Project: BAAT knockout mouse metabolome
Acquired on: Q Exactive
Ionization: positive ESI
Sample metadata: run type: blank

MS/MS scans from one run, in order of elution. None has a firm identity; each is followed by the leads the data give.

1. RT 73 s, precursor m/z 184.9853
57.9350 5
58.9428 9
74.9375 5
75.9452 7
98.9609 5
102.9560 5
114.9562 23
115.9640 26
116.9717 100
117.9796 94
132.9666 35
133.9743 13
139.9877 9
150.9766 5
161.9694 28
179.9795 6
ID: Reads as inorganic or metal-containing ion. (p = 0.80)

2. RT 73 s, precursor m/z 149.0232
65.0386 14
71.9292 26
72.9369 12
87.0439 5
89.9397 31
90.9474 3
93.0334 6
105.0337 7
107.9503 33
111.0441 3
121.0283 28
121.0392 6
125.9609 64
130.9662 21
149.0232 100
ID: Reads as inorganic or metal-containing ion. (p = 0.80)

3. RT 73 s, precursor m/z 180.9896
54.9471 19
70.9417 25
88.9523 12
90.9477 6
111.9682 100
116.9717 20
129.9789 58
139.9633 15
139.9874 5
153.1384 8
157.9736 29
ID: Reads as inorganic or metal-containing ion. (p = 0.80)

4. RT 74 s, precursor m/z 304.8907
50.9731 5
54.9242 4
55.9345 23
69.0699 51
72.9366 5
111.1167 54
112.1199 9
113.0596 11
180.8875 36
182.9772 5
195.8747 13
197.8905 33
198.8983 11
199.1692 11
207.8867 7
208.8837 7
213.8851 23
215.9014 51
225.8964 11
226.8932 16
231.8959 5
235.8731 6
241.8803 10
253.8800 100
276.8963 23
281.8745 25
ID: Reads as inorganic or metal-containing ion. (p = 0.65)

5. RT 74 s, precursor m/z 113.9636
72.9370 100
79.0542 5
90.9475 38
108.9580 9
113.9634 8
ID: Reads as iron adduct ion (FeC2H4NO+). (p = 0.97)

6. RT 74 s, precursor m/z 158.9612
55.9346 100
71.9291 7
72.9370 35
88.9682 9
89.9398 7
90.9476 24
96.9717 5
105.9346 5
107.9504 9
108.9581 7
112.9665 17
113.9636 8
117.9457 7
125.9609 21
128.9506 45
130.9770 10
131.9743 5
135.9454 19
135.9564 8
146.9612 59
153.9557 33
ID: Reads as inorganic or metal-containing ion. (p = 0.80)

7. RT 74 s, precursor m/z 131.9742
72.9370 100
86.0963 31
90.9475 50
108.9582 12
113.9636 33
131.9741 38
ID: Reads as inorganic or metal-containing ion. (p = 0.80)

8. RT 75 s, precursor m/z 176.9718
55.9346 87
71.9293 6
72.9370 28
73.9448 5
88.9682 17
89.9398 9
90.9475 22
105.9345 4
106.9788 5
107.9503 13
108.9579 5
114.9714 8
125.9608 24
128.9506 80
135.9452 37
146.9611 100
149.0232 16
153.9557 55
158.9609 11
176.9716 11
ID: Reads as inorganic or metal-containing ion. (p = 0.80)

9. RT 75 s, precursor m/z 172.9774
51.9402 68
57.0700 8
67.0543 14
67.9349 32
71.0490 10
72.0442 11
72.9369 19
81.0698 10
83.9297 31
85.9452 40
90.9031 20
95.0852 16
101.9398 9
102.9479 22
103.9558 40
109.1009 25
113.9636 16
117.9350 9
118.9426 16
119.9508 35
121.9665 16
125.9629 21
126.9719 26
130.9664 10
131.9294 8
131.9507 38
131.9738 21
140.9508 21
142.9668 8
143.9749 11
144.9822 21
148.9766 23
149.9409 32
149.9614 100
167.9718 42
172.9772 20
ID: Reads as inorganic or metal-containing ion. (p = 0.80)

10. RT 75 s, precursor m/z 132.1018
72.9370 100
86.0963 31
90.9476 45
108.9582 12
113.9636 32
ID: Ion formula C6H14NO2+; adduct and structure open. Some main peaks are unassigned, so the spectrum may be mixed.

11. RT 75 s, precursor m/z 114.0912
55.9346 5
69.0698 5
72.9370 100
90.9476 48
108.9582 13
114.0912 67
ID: Ion formula probably C6H12NO+. Some main peaks are unassigned, so the spectrum may be mixed.

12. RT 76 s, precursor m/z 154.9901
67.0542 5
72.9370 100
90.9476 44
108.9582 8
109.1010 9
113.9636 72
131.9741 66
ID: Reads as inorganic or metal-containing ion. (p = 0.80)

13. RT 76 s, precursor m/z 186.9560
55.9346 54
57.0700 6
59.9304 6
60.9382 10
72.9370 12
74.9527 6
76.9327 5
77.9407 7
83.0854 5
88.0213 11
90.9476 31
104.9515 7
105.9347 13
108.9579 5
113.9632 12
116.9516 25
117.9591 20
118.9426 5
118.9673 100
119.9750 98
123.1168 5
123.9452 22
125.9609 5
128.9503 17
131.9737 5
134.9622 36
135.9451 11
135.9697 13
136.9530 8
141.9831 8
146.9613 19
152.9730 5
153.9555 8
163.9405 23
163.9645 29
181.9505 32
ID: Reads as inorganic or metal-containing ion. (p = 0.80)

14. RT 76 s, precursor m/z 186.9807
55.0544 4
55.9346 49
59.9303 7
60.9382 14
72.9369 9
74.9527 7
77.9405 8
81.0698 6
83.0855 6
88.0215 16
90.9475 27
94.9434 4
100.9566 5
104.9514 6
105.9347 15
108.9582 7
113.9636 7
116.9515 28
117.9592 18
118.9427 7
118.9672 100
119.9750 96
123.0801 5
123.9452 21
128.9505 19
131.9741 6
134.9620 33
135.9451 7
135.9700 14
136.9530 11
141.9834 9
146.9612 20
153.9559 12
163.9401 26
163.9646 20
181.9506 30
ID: Reads as inorganic or metal-containing ion. (p = 0.80)

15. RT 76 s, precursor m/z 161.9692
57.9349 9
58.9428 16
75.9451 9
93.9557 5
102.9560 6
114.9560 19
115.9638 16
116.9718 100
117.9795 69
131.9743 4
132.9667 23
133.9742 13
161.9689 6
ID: Reads as inorganic or metal-containing ion. (p = 0.80)

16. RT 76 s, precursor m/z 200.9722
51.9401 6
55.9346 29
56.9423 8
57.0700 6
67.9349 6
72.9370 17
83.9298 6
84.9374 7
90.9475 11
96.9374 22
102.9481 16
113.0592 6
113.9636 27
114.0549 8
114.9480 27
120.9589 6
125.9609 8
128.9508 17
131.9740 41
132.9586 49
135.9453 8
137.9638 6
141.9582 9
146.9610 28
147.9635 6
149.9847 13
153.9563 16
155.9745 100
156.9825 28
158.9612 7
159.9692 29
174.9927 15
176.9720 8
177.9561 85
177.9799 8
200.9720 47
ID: Reads as inorganic or metal-containing ion. (p = 0.80)
